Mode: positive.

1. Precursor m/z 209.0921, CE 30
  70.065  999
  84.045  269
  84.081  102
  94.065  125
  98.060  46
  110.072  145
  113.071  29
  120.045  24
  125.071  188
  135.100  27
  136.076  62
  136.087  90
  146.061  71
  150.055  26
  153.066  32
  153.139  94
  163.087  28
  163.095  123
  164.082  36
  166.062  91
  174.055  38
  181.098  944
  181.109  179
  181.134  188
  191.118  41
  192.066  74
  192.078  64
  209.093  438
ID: Best ion formula, uncertain: C10H13N2O3+. (p = 0.73).
Candidates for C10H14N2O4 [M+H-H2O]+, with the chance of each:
  Cyclo(Pro-Glu), O=C(O)CCC1NC(=O)C2CCCN2C1=O 0.12
  PyroGlu-Pro, O=C1CCC(C(=O)N2CCCC2C(=O)O)N1 0.05
  other 0.83
Peak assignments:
  70.065 C4H8N+ (C6H5NO3 lost)
  84.045 C4H6NO+ (C6H7NO2 lost)
  84.081 C5H10N+ (C5H3NO3 lost)
  94.065 C6H8N+ (C4H5NO3 lost)
  98.060 C5H8NO+ (C5H5NO2 lost)
  125.071 C6H9N2O+ (C4H4O2 lost)
  136.076 C8H10NO+ (C2H3NO2 lost)
  146.061 C9H8NO+ (CH5NO2 lost)
  181.098 C9H13N2O2+ (CO lost)
  192.066 C10H10NO3+ (NH3 lost)
  209.093 C10H13N2O3+ precursor

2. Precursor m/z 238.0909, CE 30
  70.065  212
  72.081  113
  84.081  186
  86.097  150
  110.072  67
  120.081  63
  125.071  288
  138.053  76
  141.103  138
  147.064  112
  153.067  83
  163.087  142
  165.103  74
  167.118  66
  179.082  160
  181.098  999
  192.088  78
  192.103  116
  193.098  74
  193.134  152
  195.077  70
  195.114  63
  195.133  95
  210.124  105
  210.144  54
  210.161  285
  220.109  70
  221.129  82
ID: Best ion formula, uncertain: C11H13N2O4+. What was isolated is the M+1 isotope of that ion. (p = 0.56).

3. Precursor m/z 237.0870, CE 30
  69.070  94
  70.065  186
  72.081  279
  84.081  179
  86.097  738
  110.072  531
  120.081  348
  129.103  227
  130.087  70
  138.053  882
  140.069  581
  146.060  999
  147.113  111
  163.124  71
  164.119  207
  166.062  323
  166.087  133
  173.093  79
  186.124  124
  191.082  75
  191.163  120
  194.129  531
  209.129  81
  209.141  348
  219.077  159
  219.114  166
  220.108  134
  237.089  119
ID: Ion C11H13N2O4+, likely [M+H]+ of C11H12N2O4; structure open.

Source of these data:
Source: Bacteroides uniformis
Instrument: Thermo Orbitrap Exploris 480
Preparation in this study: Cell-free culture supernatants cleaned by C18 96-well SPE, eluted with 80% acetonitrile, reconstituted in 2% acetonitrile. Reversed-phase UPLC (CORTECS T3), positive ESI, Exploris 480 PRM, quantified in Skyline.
This injection: material: culture supernatant; strain: strain A9; medium: tryptic soy broth; condition: Control; chromatography: Reversed phase; CORTECS UPLC T3 (50 x 2.1mm, 1.6um)
Dataset: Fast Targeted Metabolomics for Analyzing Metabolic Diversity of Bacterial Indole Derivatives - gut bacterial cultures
